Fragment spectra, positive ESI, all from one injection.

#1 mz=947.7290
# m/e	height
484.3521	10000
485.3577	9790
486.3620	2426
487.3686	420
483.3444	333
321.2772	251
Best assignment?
Tentative composition C58H100NaO8+. This ion alone may not settle the call. It comes off at 549 s.
Fragment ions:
m/z 485.3577 C29H50NaO4+

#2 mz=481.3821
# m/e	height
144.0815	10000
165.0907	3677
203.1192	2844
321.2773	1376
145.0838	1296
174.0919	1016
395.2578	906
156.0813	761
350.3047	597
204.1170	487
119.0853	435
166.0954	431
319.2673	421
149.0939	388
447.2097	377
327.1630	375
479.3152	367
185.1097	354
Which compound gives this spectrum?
C31H49N2O2+; most likely C31H48N2O2 as [M+H]+. No structure assigned. It comes off at 536 s.
Fragment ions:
m/z 119.0853 C9H11+
m/z 144.0815 C10H10N+
m/z 156.0813 C11H10N+
m/z 165.0907 C10H13O2+
m/z 174.0919 C11H12NO+
m/z 203.1192 C12H15N2O+
m/z 321.2773 C21H37O2+ loss of C10H12N2
m/z 350.3047 C22H40NO2+ loss of C9H9N

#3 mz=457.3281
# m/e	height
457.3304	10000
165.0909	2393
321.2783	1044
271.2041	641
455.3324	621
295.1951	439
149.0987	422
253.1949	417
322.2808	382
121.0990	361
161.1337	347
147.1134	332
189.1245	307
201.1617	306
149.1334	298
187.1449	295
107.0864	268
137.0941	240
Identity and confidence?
Fragments with one fitting formula: 149.1334 C11H17+, 107.0864 C8H11+. No formula scored well. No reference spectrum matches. It comes off at 523 s.

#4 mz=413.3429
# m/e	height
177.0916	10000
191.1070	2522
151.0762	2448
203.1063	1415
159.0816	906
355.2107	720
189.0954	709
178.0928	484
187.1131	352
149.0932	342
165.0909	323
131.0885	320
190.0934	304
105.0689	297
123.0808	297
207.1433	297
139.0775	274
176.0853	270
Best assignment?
Tentative composition C28H45O2+. This ion alone may not settle the call. It comes off at 552 s.
Fragment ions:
m/z 151.0762 C9H11O2+
m/z 177.0916 C11H13O2+
m/z 191.1070 C12H15O2+
m/z 203.1063 C13H15O2+

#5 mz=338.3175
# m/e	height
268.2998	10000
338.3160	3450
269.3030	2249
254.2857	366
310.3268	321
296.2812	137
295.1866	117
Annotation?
Ranked ion formulas (unconfirmed): C20H40N3O+, score 0.42. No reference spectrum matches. It comes off at 526 s.

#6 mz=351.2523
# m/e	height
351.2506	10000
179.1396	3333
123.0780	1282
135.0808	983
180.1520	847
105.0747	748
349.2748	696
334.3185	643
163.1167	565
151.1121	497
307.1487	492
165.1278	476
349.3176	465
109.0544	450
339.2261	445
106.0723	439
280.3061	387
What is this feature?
[M+Na]+ of C19H36O4; a weak lead is 1,2-dihydroxyheptadec-16-en-4-yl acetate, C=CCCCCCCCCCCCC(CC(O)CO)OC(C)=O or something close to it. This ion alone may not settle the call. It comes off at 517 s.
Fragment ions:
m/z 123.0780 C6H12NaO+
m/z 135.0808 C9H11O+
m/z 151.1121 C10H15O+
m/z 165.1278 C11H17O+ loss of C8H19NaO3
m/z 179.1396 C10H20NaO+ loss of C9H16O3
m/z 351.2506 C19H36NaO4+ (precursor)

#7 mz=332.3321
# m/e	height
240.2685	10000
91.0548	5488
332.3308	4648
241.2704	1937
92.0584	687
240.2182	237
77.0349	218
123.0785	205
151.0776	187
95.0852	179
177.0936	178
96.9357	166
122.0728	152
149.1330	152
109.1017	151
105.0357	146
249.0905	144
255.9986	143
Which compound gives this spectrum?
[M]+ of C23H42N; a weak lead is Benzyl-dimethyl-tetradecylammonium, CCCCCCCCCCCCCC[N+](C)(C)Cc1ccccc1 or something close to it. This scan alone may not settle the call. It comes off at 520 s.
Fragment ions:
m/z 91.0548 C7H7+
m/z 240.2685 C16H34N+ loss of C7H8
m/z 332.3308 C23H42N+ (precursor)
Chance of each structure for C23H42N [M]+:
Benzyl-dimethyl-tetradecylammonium, CCCCCCCCCCCCCC[N+](C)(C)Cc1ccccc1 (26%)
not listed (74%)

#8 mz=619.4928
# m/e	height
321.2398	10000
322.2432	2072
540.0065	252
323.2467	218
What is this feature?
Tentative composition C36H68NaO6+. It comes off at 542 s.
Fragment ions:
m/z 321.2398 C18H34NaO3+

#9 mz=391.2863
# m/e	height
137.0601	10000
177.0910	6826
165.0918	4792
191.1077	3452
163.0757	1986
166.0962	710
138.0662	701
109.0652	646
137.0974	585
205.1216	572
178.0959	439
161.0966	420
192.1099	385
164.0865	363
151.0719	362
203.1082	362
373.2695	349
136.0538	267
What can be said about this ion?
C24H39O4+; most likely C24H38O4 as [M+H]+. No structure assigned. It comes off at 535 s.
Fragment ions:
m/z 109.0652 C7H9O+
m/z 137.0601 C8H9O2+
m/z 161.0966 C11H13O+
m/z 163.0757 C10H11O2+
m/z 165.0918 C10H13O2+
m/z 177.0910 C11H13O2+
m/z 191.1077 C12H15O2+
m/z 205.1216 C13H17O2+ loss of C11H22O2

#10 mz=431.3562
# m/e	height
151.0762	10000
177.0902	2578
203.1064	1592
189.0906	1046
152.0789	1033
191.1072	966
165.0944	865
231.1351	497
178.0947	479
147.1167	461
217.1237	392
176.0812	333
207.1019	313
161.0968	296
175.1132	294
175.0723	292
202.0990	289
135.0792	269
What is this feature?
Tentative composition C28H47O3+. It comes off at 552 s.
Fragment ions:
m/z 147.1167 C11H15+
m/z 151.0762 C9H11O2+
m/z 177.0902 C11H13O2+
m/z 189.0906 C12H13O2+
m/z 191.1072 C12H15O2+
m/z 203.1064 C13H15O2+
Chance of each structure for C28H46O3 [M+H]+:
Cc1c(O)cc2c(c1C)OC(C)(C(=O)CCC(C)CCCC(C)CCCC(C)C)CC2 (in silico) (8%)
Cc1c(O)cc2c(c1C)OC(C)(CCCC(C)CCCC(C)CCCC(C)C)CC2=O (5%)
Cc1cc(O)c(C=O)c2c1OC(C)(CCCC(C)CCCC(C)CCCC(C)C)CC2 (4%)
Cc1c(O)cc2c(c1C)OC(C)(CCCC(C)CCCC(C)CCCC(C)C=O)CC2 (in silico) (3%)
not listed (80%)

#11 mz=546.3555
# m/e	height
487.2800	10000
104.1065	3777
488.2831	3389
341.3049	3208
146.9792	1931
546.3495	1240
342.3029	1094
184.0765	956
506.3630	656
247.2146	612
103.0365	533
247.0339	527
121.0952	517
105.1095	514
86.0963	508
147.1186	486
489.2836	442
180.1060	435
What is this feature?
A weak lead: LPC 18:0, C26H54NO7P, [M+Na]+. It comes off at 512 s.
Fragment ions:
m/z 86.0963 C5H12N+
m/z 104.1065 C5H14NO+
m/z 184.0765 C12H10NO+
m/z 247.0339 C7H13NaO6P+
m/z 341.3049 C21H41O3+
m/z 487.2800 C23H45NaO7P+ loss of C3H9N
m/z 506.3630 C26H53NO6P+ loss of HNaO
m/z 546.3495 C26H54NNaO7P+ (precursor)

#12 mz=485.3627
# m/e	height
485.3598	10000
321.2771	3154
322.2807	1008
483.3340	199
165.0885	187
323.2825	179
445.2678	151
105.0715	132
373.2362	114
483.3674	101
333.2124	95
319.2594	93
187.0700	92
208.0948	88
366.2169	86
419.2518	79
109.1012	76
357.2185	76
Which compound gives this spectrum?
C29H50NaO4+; most likely C29H50O4 as [M+Na]+. No structure assigned. This ion alone may not settle the call. It comes off at 533 s.
Fragment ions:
m/z 165.0885 C8H14NaO2+
m/z 485.3598 C29H50NaO4+ (precursor)

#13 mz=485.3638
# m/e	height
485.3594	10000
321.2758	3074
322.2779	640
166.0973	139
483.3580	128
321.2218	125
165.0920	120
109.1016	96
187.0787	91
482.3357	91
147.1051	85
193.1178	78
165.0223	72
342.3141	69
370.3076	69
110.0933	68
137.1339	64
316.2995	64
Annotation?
Tentative composition C29H50NaO4+. This ion alone may not settle the call. It comes off at 557 s.
Fragment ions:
m/z 321.2758 C19H38NaO2+ loss of C10H12O2
m/z 485.3594 C29H50NaO4+ (precursor)

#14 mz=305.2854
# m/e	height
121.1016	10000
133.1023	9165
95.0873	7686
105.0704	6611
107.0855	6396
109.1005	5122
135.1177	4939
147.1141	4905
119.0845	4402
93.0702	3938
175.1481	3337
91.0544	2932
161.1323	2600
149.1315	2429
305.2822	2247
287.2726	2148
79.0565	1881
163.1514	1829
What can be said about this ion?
A weak lead: FA 21:2, C21H38O2, [M+H-H2O]+. It comes off at 545 s.
Fragment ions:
m/z 91.0544 C7H7+
m/z 93.0702 C7H9+
m/z 105.0704 C8H9+
m/z 107.0855 C8H11+ loss of C13H26O
m/z 109.1005 C8H13+ loss of C13H24O
m/z 121.1016 C9H13+ loss of C12H24O
m/z 133.1023 C10H13+ loss of C11H24O
m/z 135.1177 C10H15+ loss of C11H22O
m/z 161.1323 C12H17+ loss of C9H20O
m/z 175.1481 C13H19+ loss of C8H18O
m/z 287.2726 C21H35+ loss of H2O
m/z 305.2822 C21H37O+ (precursor)

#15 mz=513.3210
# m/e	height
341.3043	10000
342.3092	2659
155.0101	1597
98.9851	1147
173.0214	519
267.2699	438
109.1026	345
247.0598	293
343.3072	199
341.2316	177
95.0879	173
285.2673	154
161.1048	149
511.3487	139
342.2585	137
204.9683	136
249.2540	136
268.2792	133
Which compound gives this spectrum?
Probably LPG 18:0, C24H49O9P, as [M+H]+. It comes off at 520 s.
Fragment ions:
m/z 98.9851 H4O4P+
m/z 155.0101 C3H8O5P+
m/z 173.0214 C3H10O6P+
m/z 267.2699 C18H35O+
m/z 341.3043 C21H41O3+ loss of C3H9O6P

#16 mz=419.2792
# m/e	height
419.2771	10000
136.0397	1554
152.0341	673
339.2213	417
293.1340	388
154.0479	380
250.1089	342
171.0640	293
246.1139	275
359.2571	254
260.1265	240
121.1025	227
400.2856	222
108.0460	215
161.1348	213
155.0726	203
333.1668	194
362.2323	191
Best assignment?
Losses from the precursor: C2H4O2 to 359.2571. No formula scored well. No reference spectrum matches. It comes off at 514 s.

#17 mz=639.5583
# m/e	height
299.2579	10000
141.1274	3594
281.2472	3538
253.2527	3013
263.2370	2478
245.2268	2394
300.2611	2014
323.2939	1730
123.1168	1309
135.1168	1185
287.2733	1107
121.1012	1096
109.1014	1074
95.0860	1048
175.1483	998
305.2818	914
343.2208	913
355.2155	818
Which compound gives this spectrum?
Ranked ion formulas (unconfirmed): C39H75O6+, score 0.62. Top candidate: [M+H]+ of C39H74O6. Under C39H75O6+: fragments: 323.2939 C21H39O2+, 299.2579 C18H35O3+, 287.2733 C21H35+, 281.2472 C18H33O2+, 263.2370 C18H31O+, 253.2527 C17H33O+, 245.2268 C18H29+, 175.1483 C13H19+, 141.1274 C9H17O+, 135.1168 C10H15+, 123.1168 C9H15+, 121.1012 C9H13+, 109.1014 C8H13+, 95.0860 C7H11+. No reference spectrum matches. It comes off at 545 s.

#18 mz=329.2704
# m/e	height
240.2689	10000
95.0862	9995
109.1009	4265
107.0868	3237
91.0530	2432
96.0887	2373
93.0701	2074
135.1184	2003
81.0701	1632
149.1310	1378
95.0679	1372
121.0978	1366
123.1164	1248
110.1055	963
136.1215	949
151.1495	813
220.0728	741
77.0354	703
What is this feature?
Ion formula C19H37O4+; adduct and structure open. This scan alone may not settle the call. It comes off at 519 s.

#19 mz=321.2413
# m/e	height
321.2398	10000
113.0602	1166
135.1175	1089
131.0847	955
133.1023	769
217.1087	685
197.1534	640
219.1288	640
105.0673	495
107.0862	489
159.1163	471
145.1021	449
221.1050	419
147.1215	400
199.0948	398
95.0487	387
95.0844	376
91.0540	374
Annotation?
Tentative composition C18H34NaO3+. This scan alone may not settle the call. It comes off at 542 s.

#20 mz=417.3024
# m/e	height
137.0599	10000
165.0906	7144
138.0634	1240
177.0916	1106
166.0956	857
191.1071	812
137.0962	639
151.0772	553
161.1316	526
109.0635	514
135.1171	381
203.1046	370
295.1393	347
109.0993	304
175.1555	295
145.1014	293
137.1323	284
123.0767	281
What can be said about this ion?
Tentative composition C26H41O4+. It comes off at 557 s.
Fragment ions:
m/z 137.0599 C8H9O2+
m/z 137.0962 C9H13O+
m/z 161.1316 C12H17+
m/z 165.0906 C10H13O2+
m/z 177.0916 C11H13O2+
m/z 191.1071 C12H15O2+

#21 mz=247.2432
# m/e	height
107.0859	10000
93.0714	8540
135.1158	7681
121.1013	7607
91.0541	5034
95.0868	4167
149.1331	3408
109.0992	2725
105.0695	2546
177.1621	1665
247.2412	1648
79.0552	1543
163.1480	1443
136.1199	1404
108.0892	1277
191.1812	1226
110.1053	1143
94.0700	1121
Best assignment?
Ion formula C18H31+; adduct and structure open. This scan alone may not settle the call. It comes off at 516 s.
Fragment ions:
m/z 79.0552 C6H7+ loss of C12H24
m/z 91.0541 C7H7+ loss of C11H24
m/z 105.0695 C8H9+ loss of C10H22
m/z 107.0859 C8H11+ loss of C10H20
m/z 121.1013 C9H13+ loss of C9H18
m/z 149.1331 C11H17+ loss of C7H14
m/z 163.1480 C12H19+ loss of C6H12
m/z 247.2412 C18H31+ (precursor)

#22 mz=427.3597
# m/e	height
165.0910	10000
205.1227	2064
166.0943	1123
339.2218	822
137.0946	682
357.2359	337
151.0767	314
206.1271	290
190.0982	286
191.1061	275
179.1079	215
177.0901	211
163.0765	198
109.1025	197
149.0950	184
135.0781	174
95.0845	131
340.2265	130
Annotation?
C29H47O2+; most likely C29H46O2 as [M+H]+. No structure assigned. This scan alone may not settle the call. It comes off at 519 s.
Fragment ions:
m/z 165.0910 C10H13O2+
m/z 205.1227 C13H17O2+

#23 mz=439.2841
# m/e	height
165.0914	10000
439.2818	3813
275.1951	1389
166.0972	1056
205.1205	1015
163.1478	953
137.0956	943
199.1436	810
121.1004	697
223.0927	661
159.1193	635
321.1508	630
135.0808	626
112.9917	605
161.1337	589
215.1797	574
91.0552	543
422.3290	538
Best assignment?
[M+H]+ of C21H43O7P; a weak lead is CCCCCCCCCCCCCCCC(=O)OCC(O)COP(=O)(O)OCC or something close to it. This scan alone may not settle the call. It comes off at 558 s.
Fragment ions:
m/z 91.0552 C7H7+
m/z 121.1004 C9H13+
m/z 135.0808 C9H11O+
m/z 137.0956 C9H13O+
m/z 163.1478 C12H19+
m/z 165.0914 C10H13O2+
m/z 215.1797 C16H23+
m/z 439.2818 C21H44O7P+ (precursor)
Chance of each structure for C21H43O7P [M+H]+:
CCCCCCCCCCCCCCCC(=O)OCC(O)COP(=O)(O)OCC (56%)
not listed (44%)

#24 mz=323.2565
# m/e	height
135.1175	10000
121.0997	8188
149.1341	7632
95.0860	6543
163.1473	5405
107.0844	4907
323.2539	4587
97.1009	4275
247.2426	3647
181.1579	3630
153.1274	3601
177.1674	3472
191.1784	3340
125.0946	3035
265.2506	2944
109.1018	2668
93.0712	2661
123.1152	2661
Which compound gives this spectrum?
Tentative composition C18H36NaO3+. It comes off at 515 s.
Fragment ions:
m/z 95.0860 C7H11+
m/z 97.1009 C7H13+
m/z 109.1018 C8H13+
m/z 125.0946 C6H14NaO+ loss of C12H22O2
m/z 135.1175 C10H15+ loss of C8H21NaO3
m/z 153.1274 C10H17O+ loss of C8H19NaO2
m/z 163.1473 C12H19+ loss of C6H17NaO3
m/z 181.1579 C12H21O+ loss of C6H15NaO2
m/z 247.2426 C18H31+ loss of H5NaO3
m/z 265.2506 C16H34NaO+ loss of C2H2O2
m/z 323.2539 C18H36NaO3+ (precursor)
Chance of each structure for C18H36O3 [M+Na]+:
18-hydroxyoctadecanoic acid, O=C(O)CCCCCCCCCCCCCCCCCO (24%)
10(S)-Hydroxyoctadecanoic acid, CCCCCCCCC(O)CCCCCCCCC(=O)O (11%)
9-hydroxy-octadecanoate, CCCCCCCCCC(O)CCCCCCCC(=O)O (4%)
11-Hydroxystearic acid, CCCCCCCC(O)CCCCCCCCCC(=O)O (4%)
not listed (57%)

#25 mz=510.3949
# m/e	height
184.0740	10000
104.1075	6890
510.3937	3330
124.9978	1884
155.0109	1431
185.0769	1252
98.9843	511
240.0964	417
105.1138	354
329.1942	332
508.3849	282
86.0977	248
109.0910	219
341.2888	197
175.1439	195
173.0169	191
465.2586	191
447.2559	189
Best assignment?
A weak lead: LPC O-18:0, C26H56NO6P, [M+H]+. This scan alone may not settle the call. It comes off at 537 s.
Fragment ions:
m/z 98.9843 H4O4P+
m/z 104.1075 C5H14NO+
m/z 155.0109 C3H8O5P+
m/z 184.0740 C5H15NO4P+
m/z 510.3937 C26H57NO6P+ (precursor)

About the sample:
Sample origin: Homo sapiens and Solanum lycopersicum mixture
Acquired on: maXis
Sample: serum percent: 0; extract: 70/30 methanol/water, SPE Oasis HLB; material: mixture of human serum (NIST SRM 1950), human fecal extracts and tomato seedling extract
Study: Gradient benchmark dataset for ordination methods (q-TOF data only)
